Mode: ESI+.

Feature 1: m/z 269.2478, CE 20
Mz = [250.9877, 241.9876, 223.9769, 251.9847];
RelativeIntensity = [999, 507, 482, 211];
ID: Likely inorganic or metal-containing ion. RT 1788 s.

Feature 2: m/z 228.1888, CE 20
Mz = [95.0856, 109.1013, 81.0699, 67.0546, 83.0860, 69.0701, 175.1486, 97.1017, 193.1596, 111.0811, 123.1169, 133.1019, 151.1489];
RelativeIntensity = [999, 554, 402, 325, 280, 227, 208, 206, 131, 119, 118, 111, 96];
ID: Unknown. RT 1660 s.

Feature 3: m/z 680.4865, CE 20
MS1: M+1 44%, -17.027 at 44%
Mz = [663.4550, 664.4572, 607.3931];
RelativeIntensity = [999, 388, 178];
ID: Best ion formula, uncertain: C42H67NO4P+. RT 1772 s.
Peaks:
  607.3931 C38H56O4P+ loss of C4H11N
  663.4550 C42H64O4P+ loss of NH3

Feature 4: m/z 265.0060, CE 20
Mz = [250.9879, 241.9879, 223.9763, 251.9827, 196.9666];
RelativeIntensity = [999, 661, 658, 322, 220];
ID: Likely inorganic or metal-containing ion. RT 1785 s.

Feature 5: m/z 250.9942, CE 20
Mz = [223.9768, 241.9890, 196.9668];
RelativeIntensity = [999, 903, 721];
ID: Likely inorganic or metal-containing ion. This scan alone may not settle the call. RT 1765 s.

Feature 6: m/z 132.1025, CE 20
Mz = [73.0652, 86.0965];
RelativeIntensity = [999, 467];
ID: Ion C6H14NO2+, likely [M+H]+ of C6H13NO2; structure open. This scan alone may not settle the call. RT 1751 s.
Peaks:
  73.0652 C4H9O+ loss of C2H5NO
  86.0965 C5H12N+ loss of CH2O2

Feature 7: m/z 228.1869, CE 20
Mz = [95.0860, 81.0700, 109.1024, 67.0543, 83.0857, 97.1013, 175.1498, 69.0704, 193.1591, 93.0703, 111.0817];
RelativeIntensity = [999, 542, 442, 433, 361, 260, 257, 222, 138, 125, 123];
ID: Not annotated. RT 1687 s.

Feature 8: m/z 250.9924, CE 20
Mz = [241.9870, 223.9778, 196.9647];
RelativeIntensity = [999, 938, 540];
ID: Likely inorganic or metal-containing ion. This scan alone may not settle the call. RT 1719 s.

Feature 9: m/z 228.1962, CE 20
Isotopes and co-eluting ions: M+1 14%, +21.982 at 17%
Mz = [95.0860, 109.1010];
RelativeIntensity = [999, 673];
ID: The ion is C13H26NO2+. RT 1745 s.
Peaks:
  95.0860 C7H11+ loss of C6H15NO2
  109.1010 C8H13+ loss of C5H13NO2

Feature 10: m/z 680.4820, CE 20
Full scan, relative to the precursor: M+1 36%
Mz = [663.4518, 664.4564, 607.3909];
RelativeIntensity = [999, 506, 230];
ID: Best ion formula, uncertain: C42H67NO4P+. The call may need more than this one scan. RT 1645 s.
Peaks:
  607.3909 C38H56O4P+ loss of C4H11N
  663.4518 C42H64O4P+ loss of NH3
  664.4564 C41H63NO4P+ loss of CH4

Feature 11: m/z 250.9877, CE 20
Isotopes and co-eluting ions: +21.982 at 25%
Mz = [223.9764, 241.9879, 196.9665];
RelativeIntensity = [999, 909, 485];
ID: Likely inorganic or metal-containing ion. This scan alone may not settle the call. RT 1721 s.

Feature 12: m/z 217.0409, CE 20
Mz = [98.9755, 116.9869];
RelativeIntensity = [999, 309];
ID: Likely inorganic or metal-containing ion. This scan alone may not settle the call. RT 1470 s.

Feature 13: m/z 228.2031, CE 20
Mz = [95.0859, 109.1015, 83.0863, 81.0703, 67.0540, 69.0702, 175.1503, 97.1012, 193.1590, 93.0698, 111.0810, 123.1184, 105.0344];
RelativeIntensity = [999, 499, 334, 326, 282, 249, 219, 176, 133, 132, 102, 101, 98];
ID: No confident match or formula. RT 1672 s.

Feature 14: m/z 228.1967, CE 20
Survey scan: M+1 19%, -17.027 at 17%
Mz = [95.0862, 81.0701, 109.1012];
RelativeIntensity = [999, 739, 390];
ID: Ion C13H26NO2+, likely [M+NH4]+ of C13H22O2; structure open. RT 1780 s.
Ranked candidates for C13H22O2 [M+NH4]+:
  0.11 1,5-Dimethyl-1-vinylhex-4-enyl propionate, C=CC(C)(CCC=C(C)C)OC(=O)CC
  0.89 something else
Peaks:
  81.0701 C6H9+ loss of C7H17NO2
  95.0862 C7H11+ loss of C6H15NO2
  109.1012 C8H13+ loss of C5H13NO2

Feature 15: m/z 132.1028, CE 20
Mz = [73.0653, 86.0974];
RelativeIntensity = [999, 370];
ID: Ion C6H14NO2+, likely [M+H]+ of C6H13NO2; structure open. This scan alone may not settle the call. RT 1758 s.
Peaks:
  73.0653 C4H9O+ loss of C2H5NO
  86.0974 C5H12N+ loss of CH2O2

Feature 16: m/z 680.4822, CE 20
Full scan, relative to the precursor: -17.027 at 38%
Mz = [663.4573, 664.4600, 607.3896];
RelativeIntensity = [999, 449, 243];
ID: [M+NH4]+ of C42H63O4P; a weak lead is Tris(2,4-di-tert-butylphenyl)phosphate, CC(C)(C)c1ccc(OP(=O)(Oc2ccc(C(C)(C)C)cc2C(C)(C)C)Oc2ccc(C(C)(C)C)cc2C(C)(C)C)c(C(C)(C)C)c1 or something close to it. The call may need more than this one scan. RT 1686 s.
Ranked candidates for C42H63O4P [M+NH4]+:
  0.34 Tris(2,4-di-tert-butylphenyl)phosphate, CC(C)(C)c1ccc(OP(=O)(Oc2ccc(C(C)(C)C)cc2C(C)(C)C)Oc2ccc(C(C)(C)C)cc2C(C)(C)C)c(C(C)(C)C)c1
  0.66 something else
Peaks:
  607.3896 C38H56O4P+ loss of C4H11N
  663.4573 C42H64O4P+ loss of NH3

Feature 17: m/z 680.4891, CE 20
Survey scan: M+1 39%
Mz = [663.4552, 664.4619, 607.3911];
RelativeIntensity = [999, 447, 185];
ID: [M+NH4]+ of C42H63O4P; best candidate, uncertain: Tris(2,4-di-tert-butylphenyl)phosphate, CC(C)(C)c1ccc(OP(=O)(Oc2ccc(C(C)(C)C)cc2C(C)(C)C)Oc2ccc(C(C)(C)C)cc2C(C)(C)C)c(C(C)(C)C)c1. RT 1718 s.
Ranked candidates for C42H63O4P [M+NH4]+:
  0.51 Tris(2,4-di-tert-butylphenyl)phosphate, CC(C)(C)c1ccc(OP(=O)(Oc2ccc(C(C)(C)C)cc2C(C)(C)C)Oc2ccc(C(C)(C)C)cc2C(C)(C)C)c(C(C)(C)C)c1
  0.49 something else
Peaks:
  607.3911 C38H56O4P+ loss of C4H11N
  663.4552 C42H64O4P+ loss of NH3

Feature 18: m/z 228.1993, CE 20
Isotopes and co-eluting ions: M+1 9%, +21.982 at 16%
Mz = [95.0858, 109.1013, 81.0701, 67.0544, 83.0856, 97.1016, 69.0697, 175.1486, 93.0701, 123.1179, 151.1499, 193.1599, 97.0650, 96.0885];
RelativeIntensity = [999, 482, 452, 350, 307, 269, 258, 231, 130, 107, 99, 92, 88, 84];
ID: Fragments with one fitting formula: 151.1499 C11H19+. RT 1695 s.

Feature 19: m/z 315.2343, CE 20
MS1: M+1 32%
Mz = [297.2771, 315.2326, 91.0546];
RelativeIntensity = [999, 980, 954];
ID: Best ion formula, uncertain: C21H31O2+. This scan alone may not settle the call. RT 1730 s.

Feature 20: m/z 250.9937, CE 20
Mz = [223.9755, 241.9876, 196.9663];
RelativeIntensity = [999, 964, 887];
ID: Likely inorganic or metal-containing ion. This scan alone may not settle the call. RT 1747 s.

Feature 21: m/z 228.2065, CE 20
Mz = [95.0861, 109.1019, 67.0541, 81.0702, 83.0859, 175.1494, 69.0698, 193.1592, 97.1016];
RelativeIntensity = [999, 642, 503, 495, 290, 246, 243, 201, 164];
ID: Fragments with one fitting formula: 109.1019 C8H13+, 97.1016 C7H13+, 95.0861 C7H11+, 83.0859 C6H11+, 69.0698 C5H9+. Candidate ion formulas, none certain: C12H26N3O+ (91% of fragment height). RT 1694 s.

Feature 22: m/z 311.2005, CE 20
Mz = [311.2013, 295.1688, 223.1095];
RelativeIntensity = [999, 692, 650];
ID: The ion is C21H27O2+. This scan alone may not settle the call. RT 1714 s.
Peaks:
  295.1688 C20H23O2+ loss of CH4
  311.2013 C21H27O2+ (precursor)

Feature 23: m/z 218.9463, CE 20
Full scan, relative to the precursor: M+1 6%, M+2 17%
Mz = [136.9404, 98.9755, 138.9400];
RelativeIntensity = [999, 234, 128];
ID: Likely inorganic or metal-containing ion. RT 1116 s.

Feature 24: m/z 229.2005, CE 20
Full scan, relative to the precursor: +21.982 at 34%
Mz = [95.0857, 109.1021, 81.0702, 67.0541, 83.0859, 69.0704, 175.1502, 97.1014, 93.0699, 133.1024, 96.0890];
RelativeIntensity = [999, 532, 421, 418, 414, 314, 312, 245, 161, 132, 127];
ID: Best ion formula, uncertain: C13H26NO2+. The selected precursor is its M+1 isotope peak. RT 1650 s.

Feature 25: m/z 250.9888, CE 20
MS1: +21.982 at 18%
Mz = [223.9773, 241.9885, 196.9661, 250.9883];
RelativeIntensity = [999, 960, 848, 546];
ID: Likely inorganic or metal-containing ion. RT 1775 s.

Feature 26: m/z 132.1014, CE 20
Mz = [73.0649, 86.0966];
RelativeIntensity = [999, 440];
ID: Ion C6H14NO2+, likely [M+H]+ of C6H13NO2; structure open. RT 1725 s.
Peaks:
  73.0649 C4H9O+ loss of C2H5NO
  86.0966 C5H12N+ loss of CH2O2

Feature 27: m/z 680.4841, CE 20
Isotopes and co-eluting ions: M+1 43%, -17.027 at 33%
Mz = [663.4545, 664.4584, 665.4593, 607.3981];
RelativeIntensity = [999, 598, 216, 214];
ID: [M+NH4]+ of C42H63O4P; best candidate, uncertain: Tris(2,4-di-tert-butylphenyl)phosphate, CC(C)(C)c1ccc(OP(=O)(Oc2ccc(C(C)(C)C)cc2C(C)(C)C)Oc2ccc(C(C)(C)C)cc2C(C)(C)C)c(C(C)(C)C)c1. RT 1663 s.
Ranked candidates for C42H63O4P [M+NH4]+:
  0.51 Tris(2,4-di-tert-butylphenyl)phosphate, CC(C)(C)c1ccc(OP(=O)(Oc2ccc(C(C)(C)C)cc2C(C)(C)C)Oc2ccc(C(C)(C)C)cc2C(C)(C)C)c(C(C)(C)C)c1
  0.49 something else
Peaks:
  607.3981 C38H56O4P+ loss of C4H11N
  663.4545 C42H64O4P+ loss of NH3

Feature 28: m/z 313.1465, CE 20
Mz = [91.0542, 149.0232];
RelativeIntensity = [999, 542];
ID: [M+H]+ of C19H20O4: Benzyl butyl phthalate, CCCCOC(=O)c1ccccc1C(=O)OCc1ccccc1, or an isomer much like it. Likely class: Benzene and substituted derivatives. RT 1748 s.
Ranked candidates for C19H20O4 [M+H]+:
  0.43 Benzyl butyl phthalate, CCCCOC(=O)c1ccccc1C(=O)OCc1ccccc1
  0.57 something else
Peaks:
  91.0542 C7H7+
  149.0232 C8H5O3+ loss of C11H16O

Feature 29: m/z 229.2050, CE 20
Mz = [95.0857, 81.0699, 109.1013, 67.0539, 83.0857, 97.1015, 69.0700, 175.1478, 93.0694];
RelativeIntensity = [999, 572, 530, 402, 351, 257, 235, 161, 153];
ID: No confident match or formula. RT 1669 s.

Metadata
Species: Homo sapiens
MS platform: Bruker Impact II QqTOF
Clinical group: compensated NAFLD-related cirrhosis
Method: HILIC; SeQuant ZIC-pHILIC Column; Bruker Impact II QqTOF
Material: serum
Sample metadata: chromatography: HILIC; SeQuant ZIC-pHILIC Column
Title: Cirrhosis-related metabolomics study
Accession: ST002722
